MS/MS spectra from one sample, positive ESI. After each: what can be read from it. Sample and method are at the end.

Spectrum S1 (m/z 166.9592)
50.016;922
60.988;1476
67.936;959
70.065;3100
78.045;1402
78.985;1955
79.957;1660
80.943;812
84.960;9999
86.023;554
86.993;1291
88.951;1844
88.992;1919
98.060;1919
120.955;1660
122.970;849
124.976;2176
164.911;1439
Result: Reads as inorganic or metal-containing ion. Retention 1768 s.

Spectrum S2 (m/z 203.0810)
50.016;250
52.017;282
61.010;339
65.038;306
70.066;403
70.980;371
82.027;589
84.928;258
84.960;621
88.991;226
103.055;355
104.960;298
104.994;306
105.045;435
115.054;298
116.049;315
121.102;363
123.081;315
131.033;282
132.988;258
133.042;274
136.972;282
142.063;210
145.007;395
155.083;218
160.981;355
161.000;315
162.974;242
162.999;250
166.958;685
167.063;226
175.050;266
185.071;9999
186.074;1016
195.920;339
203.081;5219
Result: Tentatively Vasicinone, O=c1c2ccccc2nc2n1CCC2O (C11H10N2O2, [M+H]+). Retention 1769 s.
Peak formulas, by exact mass: 105.045 C6H5N2+ loss of C5H6O2 | 185.071 C11H9N2O+ loss of H2O | 203.081 C11H11N2O2+ precursor
Candidates for C11H10N2O2 [M+H]+, with the chance of each: Vasicinone, O=c1c2ccccc2nc2n1CCC2O (61%) | something else (39%)

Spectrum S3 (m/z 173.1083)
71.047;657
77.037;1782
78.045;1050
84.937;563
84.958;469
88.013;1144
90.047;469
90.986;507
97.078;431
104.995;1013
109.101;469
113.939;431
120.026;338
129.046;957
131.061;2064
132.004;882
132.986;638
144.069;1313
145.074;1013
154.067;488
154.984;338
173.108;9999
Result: Precursor loses C3H6 to 131.061. Fragments with one fitting formula: 131.061 C8H7N2+, 109.101 C8H13+. Retention 1769 s.

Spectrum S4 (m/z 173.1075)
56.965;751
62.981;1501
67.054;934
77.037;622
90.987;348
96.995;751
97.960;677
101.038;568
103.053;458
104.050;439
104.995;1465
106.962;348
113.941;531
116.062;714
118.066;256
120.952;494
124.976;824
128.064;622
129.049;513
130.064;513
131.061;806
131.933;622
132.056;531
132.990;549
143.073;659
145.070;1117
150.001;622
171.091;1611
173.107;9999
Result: Ion formula probably C11H13N2+. Retention 1770 s.

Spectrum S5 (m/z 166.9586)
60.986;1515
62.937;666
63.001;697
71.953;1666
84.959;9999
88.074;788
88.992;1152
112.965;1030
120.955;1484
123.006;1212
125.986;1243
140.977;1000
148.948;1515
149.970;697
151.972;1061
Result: Reads as inorganic or metal-containing ion. Retention 1771 s.

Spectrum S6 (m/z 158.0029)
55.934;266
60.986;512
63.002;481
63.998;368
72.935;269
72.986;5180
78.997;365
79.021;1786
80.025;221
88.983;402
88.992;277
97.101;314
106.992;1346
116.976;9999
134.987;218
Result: Reads as inorganic or metal-containing ion. Retention 1772 s.

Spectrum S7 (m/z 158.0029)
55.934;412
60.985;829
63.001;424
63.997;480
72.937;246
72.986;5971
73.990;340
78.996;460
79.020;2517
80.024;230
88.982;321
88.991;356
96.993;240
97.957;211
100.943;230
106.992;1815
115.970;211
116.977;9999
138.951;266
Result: Reads as inorganic or metal-containing ion. Retention 1773 s.

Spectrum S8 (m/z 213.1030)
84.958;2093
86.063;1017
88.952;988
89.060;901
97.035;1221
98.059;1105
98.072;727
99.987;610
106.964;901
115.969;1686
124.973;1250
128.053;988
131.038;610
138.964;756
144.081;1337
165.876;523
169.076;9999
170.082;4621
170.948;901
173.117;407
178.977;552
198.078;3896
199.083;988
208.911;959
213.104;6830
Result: Ion formula C13H13N2O+; adduct and structure open. This scan alone may not settle the call. Retention 1773 s.

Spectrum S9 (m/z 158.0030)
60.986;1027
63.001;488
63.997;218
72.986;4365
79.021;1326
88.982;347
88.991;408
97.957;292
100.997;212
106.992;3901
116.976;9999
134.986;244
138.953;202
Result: Reads as inorganic or metal-containing ion. Retention 1773 s.

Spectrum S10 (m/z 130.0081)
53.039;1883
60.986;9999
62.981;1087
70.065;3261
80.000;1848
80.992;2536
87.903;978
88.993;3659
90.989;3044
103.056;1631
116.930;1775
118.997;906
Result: Fragments with one fitting formula: 53.039 C4H5+. Retention 1773 s.

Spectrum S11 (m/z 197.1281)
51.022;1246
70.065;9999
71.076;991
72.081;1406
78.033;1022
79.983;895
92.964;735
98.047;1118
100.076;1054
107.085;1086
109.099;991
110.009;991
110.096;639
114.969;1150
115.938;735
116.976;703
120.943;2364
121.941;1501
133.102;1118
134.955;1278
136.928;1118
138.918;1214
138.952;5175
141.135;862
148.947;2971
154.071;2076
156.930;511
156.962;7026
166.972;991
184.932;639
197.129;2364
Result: C10H17N2O2+; most likely C10H16N2O2 as [M+H]+. No structure assigned. Some main peaks are unassigned, so the spectrum may be mixed. Retention 1774 s.

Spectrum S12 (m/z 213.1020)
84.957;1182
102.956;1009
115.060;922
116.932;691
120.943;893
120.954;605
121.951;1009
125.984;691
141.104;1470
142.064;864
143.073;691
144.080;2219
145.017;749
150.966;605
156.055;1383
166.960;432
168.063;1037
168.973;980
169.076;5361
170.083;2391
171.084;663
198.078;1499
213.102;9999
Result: [M+H]+ of C13H12N2O; a weak lead is Harmine, COc1ccc2c(c1)[nH]c1c(C)nccc12 or something close to it. Retention 1774 s.

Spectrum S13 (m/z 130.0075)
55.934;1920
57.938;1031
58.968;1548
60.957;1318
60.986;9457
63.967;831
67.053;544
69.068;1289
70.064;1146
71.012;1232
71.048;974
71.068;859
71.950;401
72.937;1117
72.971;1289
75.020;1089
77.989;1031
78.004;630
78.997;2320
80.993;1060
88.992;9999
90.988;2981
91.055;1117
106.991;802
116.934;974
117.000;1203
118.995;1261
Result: Fragments with one fitting formula: 71.012 C3H3O2+. Retention 1775 s.

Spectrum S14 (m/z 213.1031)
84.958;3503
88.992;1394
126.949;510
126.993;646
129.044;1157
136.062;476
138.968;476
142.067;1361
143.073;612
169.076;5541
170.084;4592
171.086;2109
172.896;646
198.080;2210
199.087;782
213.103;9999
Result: [M+H]+ of C13H12N2O; a weak lead is Harmine, COc1ccc2c(c1)[nH]c1c(C)nccc12 or something close to it. This scan alone may not settle the call. Retention 1776 s.
Peak formulas, by exact mass: 129.044 C8H5N2+ loss of C5H8O | 169.076 C11H9N2+ loss of C2H4O | 170.084 C11H10N2+• | 198.080 C12H10N2O+• | 199.087 C12H11N2O+ loss of CH2 | 213.103 C13H13N2O+ precursor
Candidates for C13H12N2O [M+H]+, with the chance of each: Harmine, COc1ccc2c(c1)[nH]c1c(C)nccc12 (39%) | 7-methoxy-1-methyl-2H-pyrido[3,4-b]indole, COc1ccc2c3cc[nH]c(C)c-3nc2c1 (12%) | 6-Methoxyharman, COc1ccc2[nH]c3c(C)nccc3c2c1 (10%) | 7-methoxy-1-methyl-5H-pyrido[4,3-b]indole, COc1ccc2c(c1)[nH]c1ccnc(C)c12 (3%) | something else (36%)

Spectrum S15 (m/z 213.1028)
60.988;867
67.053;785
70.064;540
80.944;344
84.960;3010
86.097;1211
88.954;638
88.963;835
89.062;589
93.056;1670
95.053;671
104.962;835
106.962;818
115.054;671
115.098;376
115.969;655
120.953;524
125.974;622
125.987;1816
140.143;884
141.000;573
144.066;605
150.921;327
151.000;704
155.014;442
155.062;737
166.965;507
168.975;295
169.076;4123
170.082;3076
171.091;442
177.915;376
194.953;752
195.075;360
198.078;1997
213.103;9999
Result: Ion formula probably C13H13N2O+. Retention 1776 s.

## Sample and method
Sample origin: Pseudomonas aeruginosa
Mass spectrometer: timsTOF Pro
Study design: Clinical Pseudomonas aeruginosa isolates were grown in LB medium under standard conditions and their cell-pellet metabolomes profiled by untargeted LC-MS. Strains were grouped by virulence (Galleria mellonella model) and biofilm phenotype to find metabolites that distinguish virulent from avirulent strains.
Material: bacterial cell pellet
Strain: isolate ESP088
Extract: methanol
Method: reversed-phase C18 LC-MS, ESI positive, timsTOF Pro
Medium: LB medium
Time: grown to OD600 about 2
Study: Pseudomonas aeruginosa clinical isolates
